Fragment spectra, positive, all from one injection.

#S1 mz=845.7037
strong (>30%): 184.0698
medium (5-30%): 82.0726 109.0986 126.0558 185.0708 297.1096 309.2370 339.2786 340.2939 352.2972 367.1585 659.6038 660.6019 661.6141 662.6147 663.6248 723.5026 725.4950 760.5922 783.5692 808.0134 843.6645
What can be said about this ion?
Ion formula probably C48H98N2O7P+. This scan alone may not settle the call. Observed at 8.4 min.

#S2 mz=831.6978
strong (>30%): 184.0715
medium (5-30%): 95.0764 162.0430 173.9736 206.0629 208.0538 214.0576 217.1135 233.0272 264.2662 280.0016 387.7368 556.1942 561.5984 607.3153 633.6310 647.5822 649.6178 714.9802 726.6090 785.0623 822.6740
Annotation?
Ion formula probably C47H96N2O7P+. Observed at 6.4 min.

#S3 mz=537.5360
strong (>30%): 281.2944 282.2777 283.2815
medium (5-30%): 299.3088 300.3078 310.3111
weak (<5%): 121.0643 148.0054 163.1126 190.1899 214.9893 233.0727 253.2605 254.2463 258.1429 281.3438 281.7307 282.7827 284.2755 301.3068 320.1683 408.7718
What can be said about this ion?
Likely formula C34H68N2O2 ([M+H]+, ion C34H69N2O2+). This scan alone may not settle the call. Estimated probability 0.70. Observed at 10.5 min.
Ranked candidates for C34H68N2O2 [M+H]+: N-[2-(hexadecanoylamino)ethyl]hexadecanamide, CCCCCCCCCCCCCCCC(=O)NCCNC(=O)CCCCCCCCCCCCCCC 0.24; 2-hexyl-N-[2-(2-hexyldecanoylamino)ethyl]decanamide, CCCCCCCCC(CCCCCC)C(=O)NCCNC(=O)C(CCCCCC)CCCCCCCC 0.03; something else 0.73

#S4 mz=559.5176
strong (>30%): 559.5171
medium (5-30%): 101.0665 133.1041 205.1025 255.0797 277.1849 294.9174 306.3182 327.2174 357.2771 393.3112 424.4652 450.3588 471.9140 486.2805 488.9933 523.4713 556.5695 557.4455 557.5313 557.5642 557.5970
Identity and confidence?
Ion formula probably C34H68N2NaO2+. This ion alone may not settle the call. Observed at 10.4 min.

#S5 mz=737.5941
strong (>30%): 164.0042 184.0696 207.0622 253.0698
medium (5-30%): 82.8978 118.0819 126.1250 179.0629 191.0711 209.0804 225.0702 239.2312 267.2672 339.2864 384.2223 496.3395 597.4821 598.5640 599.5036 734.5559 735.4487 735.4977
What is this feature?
Ion formula probably C43H82N2O5P+. Some main peaks are unassigned, so the spectrum may be mixed. Observed at 10.7 min.

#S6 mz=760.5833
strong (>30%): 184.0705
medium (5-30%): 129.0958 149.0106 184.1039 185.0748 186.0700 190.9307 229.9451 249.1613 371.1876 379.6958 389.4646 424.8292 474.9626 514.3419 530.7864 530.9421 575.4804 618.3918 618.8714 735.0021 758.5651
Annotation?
Composition C42H83NO8P+; not identified further. Some main peaks are unassigned, so the spectrum may be mixed. Observed at 6.2 min.

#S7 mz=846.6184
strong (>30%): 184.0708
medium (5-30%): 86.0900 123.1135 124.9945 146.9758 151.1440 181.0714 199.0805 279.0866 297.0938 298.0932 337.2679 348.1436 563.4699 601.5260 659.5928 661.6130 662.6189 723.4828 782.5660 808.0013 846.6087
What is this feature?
Ion formula probably C46H89NO10P+. This scan alone may not settle the call. Estimated probability 0.73. Observed at 9.6 min.

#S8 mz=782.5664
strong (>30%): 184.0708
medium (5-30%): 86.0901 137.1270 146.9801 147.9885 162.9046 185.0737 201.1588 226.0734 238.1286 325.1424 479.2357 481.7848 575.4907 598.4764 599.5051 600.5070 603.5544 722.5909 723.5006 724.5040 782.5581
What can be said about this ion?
Tentatively the lipid PC 36:4 (C44H80NO8P, [M+H]+). Estimated probability 0.67. Observed at 7.3 min.

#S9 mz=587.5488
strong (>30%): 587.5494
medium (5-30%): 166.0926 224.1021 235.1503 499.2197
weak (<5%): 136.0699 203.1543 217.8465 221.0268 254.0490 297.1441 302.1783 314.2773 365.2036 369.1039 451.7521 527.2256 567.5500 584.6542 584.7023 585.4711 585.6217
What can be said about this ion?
Ion formula probably C36H72N2NaO2+. This ion alone may not settle the call. Observed at 10.3 min.

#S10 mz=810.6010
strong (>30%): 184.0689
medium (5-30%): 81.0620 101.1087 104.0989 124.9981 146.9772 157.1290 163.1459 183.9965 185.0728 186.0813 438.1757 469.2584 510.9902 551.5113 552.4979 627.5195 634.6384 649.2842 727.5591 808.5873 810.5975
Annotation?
Main product ions: 727.5591 C42H80O7P+, 552.4979 C34H66NO4+. Composition C46H85NO8P+; not identified further. Observed at 7.2 min.

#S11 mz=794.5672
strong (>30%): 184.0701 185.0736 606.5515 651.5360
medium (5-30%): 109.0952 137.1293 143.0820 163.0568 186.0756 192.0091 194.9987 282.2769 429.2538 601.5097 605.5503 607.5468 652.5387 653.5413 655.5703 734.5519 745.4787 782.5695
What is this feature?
Ion formula probably C45H81NO8P+. Observed at 9.3 min.

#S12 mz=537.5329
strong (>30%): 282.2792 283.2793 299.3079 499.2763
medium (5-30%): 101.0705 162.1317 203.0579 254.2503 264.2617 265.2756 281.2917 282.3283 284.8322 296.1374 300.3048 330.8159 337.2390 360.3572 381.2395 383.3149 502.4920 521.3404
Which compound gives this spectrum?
Composition C34H69N2O2+; not identified further. This scan alone may not settle the call. Observed at 10.4 min.

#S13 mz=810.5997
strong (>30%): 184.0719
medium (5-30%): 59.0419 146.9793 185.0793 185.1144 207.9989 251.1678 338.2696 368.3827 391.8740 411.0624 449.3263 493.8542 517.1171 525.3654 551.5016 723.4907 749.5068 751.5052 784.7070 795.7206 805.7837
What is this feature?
Probably PC 38:4, C46H84NO8P, as [M+H]+. Estimated probability 0.74. Observed at 7.4 min.

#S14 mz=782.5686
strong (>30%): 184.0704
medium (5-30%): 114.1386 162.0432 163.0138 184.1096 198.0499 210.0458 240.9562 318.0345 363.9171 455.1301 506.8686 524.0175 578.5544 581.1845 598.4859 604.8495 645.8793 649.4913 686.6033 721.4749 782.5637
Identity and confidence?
Fragment formulas: 686.6033 C44H80NO4+, 649.4913 C39H70O5P+. Ion formula probably C44H81NO8P+. Observed at 6.9 min.

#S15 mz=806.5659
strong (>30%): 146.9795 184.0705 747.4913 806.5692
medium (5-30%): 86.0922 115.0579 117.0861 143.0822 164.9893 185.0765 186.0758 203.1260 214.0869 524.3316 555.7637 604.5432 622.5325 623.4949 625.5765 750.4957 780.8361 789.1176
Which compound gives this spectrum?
Main product ions: 747.4913 C43H72O8P+, 214.0869 C13H12NO2+. Ion formula probably C46H81NO8P+. Observed at 10.6 min.

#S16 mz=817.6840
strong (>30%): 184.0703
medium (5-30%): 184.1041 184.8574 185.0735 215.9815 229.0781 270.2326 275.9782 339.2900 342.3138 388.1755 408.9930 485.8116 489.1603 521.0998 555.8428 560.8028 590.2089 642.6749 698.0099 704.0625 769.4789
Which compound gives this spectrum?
Ion formula probably C46H94N2O7P+. This scan alone may not settle the call. Observed at 6.6 min.

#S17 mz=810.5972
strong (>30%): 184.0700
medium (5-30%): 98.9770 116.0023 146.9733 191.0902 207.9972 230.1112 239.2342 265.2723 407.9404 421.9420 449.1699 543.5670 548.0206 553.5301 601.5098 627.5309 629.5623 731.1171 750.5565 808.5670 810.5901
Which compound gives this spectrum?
Ion formula probably C46H85NO8P+. Observed at 7.2 min.

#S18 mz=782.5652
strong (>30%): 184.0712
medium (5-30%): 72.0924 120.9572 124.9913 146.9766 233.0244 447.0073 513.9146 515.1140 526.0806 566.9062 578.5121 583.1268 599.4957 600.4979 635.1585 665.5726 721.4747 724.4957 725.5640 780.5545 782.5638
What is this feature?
Assigned ions: 600.4979 C38H66NO4+, 578.5121 C36H68NO4+. Tentatively the lipid PC 36:4 (C44H80NO8P, [M+H]+). Estimated probability 0.64. Observed at 7.5 min.

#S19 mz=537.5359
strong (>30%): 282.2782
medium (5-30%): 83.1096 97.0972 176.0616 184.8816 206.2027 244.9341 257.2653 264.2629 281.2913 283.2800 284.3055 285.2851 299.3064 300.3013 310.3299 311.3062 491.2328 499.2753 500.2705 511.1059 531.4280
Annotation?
Ion formula probably C34H69N2O2+. Estimated probability 0.54. Observed at 10.5 min.
Ranked candidates for C34H68N2O2 [M+H]+: N-[2-(hexadecanoylamino)ethyl]hexadecanamide, CCCCCCCCCCCCCCCC(=O)NCCNC(=O)CCCCCCCCCCCCCCC 0.29; something else 0.71

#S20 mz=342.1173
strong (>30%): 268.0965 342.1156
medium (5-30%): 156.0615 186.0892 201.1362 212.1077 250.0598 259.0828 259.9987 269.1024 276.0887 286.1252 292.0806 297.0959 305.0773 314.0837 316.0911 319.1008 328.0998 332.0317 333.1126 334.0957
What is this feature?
Mass differences fit C2H4 to 314.0837, CH3NO to 297.0959. Observed at 5.9 min.

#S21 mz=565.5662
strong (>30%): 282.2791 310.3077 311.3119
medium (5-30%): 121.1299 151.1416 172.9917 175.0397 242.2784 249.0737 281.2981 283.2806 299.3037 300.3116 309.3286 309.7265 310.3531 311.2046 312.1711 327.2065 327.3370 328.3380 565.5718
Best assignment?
Ion formula probably C36H73N2O2+. Estimated probability 0.74. Observed at 10.4 min.
Ranked candidates for C36H72N2O2 [M+H]+: N-[2-(hexadecanoylamino)ethyl]octadecanamide, CCCCCCCCCCCCCCCCCC(=O)NCCNC(=O)CCCCCCCCCCCCCCC 0.29; N-[4-(hexadecanoylamino)butyl]hexadecanamide, CCCCCCCCCCCCCCCC(=O)NCCCCNC(=O)CCCCCCCCCCCCCCC 0.13; something else 0.58

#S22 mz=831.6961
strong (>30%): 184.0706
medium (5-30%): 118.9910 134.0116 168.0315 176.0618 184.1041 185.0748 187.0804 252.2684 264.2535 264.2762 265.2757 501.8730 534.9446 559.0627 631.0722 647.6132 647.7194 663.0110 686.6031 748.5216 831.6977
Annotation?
Ion formula probably C47H96N2O7P+. This scan alone may not settle the call. Observed at 6.5 min.

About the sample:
Acquired on: maXis
Preparation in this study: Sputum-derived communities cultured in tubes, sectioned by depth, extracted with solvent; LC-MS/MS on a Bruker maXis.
Sample metadata: run type: standard
Dataset: 3D WinCF Tubes
Tags: cystic fibrosis
Accession: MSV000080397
